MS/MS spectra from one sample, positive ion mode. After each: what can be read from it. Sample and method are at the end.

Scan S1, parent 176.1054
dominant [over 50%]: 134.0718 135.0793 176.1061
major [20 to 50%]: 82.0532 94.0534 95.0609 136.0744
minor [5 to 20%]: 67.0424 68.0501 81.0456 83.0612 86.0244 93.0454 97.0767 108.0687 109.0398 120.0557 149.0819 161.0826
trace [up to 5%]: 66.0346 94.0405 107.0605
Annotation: Low-mass fragments fit 134.0718 C7H8N3+, 120.0557 C6H6N3+, 97.0767 C5H9N2+, 86.0244 C3H4NO2+, 83.0612 C4H7N2+, 68.0501 C4H6N+. Retention time: 304 s.

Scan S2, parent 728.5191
dominant [over 50%]: 86.0970 [C5H12N+] 146.9819 [C2H5NaO4P+]
major [20 to 50%]: 57.0707 [C4H9+] 67.0551 [C5H7+] 69.0706 [C5H9+] 71.0863 [C5H11+] 81.0705 [C6H9+] 95.0861 [C7H11+] 337.2744 339.2884 [C19H40NaO3+] 545.4518 669.4451 728.5157 [C38H76NNaO8P+ (precursor)]
minor [5 to 20%]: 55.0551 [C4H7+] 71.0737 83.0862 [C6H11+] 85.1019 [C6H13+] 93.0705 [C7H9+] 97.1018 [C7H13+] 109.1018 [C8H13+] 365.3065 [C23H41O3+] 390.2782
Annotation: Best ion formula, uncertain: C38H76NNaO8P+. Retention time: 297 s.

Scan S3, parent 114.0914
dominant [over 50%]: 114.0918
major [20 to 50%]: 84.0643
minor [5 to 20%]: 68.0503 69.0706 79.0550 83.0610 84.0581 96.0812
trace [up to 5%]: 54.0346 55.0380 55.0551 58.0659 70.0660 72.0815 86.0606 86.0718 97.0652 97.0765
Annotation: Ion C6H12NO+, likely [M+H]+ of C6H11NO; structure open. Retention time: 294 s.

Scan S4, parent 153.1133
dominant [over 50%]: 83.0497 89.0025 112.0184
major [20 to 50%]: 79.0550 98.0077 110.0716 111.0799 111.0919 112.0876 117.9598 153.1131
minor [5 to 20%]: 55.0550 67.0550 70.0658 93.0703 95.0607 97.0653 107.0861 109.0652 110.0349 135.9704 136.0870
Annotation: Best ion formula, uncertain: C7H13N4+. Retention time: 289 s.

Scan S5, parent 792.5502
dominant [over 50%]: 184.0736 [C5H15NO4P+] 651.5339
major [20 to 50%]: 86.0970 [C5H12N+] 125.0002 [C2H6O4P+]
minor [5 to 20%]: 55.0551 [C4H7+] 57.0707 [C4H9+] 67.0550 [C5H7+] 69.0706 [C5H9+] 71.0861 [C5H11+] 79.0549 [C6H7+] 81.0705 [C6H9+] 91.0548 [C7H7+] 93.0703 [C7H9+] 95.0861 [C7H11+] 105.0703 [C8H9+] 109.1016 [C8H13+] 117.0699 [C9H9+] 119.0860 [C9H11+]
trace [up to 5%]: 60.0815 71.0737 98.9847 [H4O4P+] 131.0859 [C10H11+]
Annotation: Best ion formula, uncertain: C45H79NO8P+. Retention time: 293 s.

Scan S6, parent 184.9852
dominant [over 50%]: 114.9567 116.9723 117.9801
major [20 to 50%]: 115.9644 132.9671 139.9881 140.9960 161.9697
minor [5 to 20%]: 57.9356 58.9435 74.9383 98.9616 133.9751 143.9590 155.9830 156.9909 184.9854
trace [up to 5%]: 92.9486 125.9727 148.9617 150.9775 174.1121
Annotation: Reads as inorganic or metal-containing ion. Retention time: 301 s.

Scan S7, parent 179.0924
dominant [over 50%]: 137.0824 [C6H9N4+ (C2H2O lost)]
major [20 to 50%]: 56.0140 [C2H2NO+] 95.0609 [C5H7N2+ (C3H4N2O lost)]
minor [5 to 20%]: 68.0503 [C4H6N+] 69.0455 [C3H5N2+] 96.0561 [C4H6N3+ (C4H5NO lost)] 97.0403 [C4H5N2O+ (C4H6N2 lost)] 110.0717 [C5H8N3+ (C3H3NO lost)] 120.0560 [C6H6N3+ (C2H5NO lost)] 125.0154 179.0932 [C8H11N4O+ (precursor)]
trace [up to 5%]: 55.0298 67.9358 70.9756 70.9789 81.0456 81.0707 83.0611 [C4H7N2+ (C4H4N2O lost)] 97.0643 122.0718 138.0666 155.9750
Annotation: Ion C8H11N4O+, likely [M+H]+ of C8H10N4O; structure open. Retention time: 291 s.
Possible structures for C8H10N4O [M+H]+ (probability): 5-methyl-3-[(4-methylpyrazol-1-yl)methyl]-1,2,4-oxadiazole, Cc1cnn(Cc2noc(C)n2)c1 11%; 5-methyl-3-[(5-methylpyrazol-1-yl)methyl]-1,2,4-oxadiazole, Cc1nc(Cn2nccc2C)no1 5%; 5-methyl-3-[(3-methylpyrazol-1-yl)methyl]-1,2,4-oxadiazole, Cc1ccn(Cc2noc(C)n2)n1 4%; something else 80%

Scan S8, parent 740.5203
dominant [over 50%]: 86.0970 [C5H12N+] 599.5034 [C39H67O4+] 681.4833
major [20 to 50%]: 55.0551 [C4H7+] 57.0706 [C4H9+] 67.0549 [C5H7+] 69.0707 [C5H9+] 71.0863 [C5H11+] 79.0549 [C6H7+] 81.0705 [C6H9+] 91.0550 [C7H7+] 93.0705 [C7H9+] 95.0862 [C7H11+] 146.9819 313.2740 [C19H37O3+]
minor [5 to 20%]: 69.0343 [C4H5O+] 71.0738 83.0861 [C6H11+] 85.1018 [C6H13+] 105.0706 [C8H9+] 109.1016 [C8H13+] 119.0858 [C9H11+]
Annotation: Probably PE 36:4, C41H74NO8P, as [M+H]+. Retention time: 298 s.

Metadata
Species: Mus musculus
Instrument: Q Exactive Plus
Preparation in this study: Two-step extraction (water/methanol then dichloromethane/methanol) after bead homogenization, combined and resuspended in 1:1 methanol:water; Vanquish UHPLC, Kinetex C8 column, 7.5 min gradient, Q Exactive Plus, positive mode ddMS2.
Sample metadata: latitude and longitude as deposited: 35.19 N, 97.44 W; material: lung tissue; extract: methanol-water then dichloromethane-methanol; treatment: influenza A virus infection; method: C8 reverse phase, positive polarity, ddMS2, Q Exactive Plus; health: influenza
Project: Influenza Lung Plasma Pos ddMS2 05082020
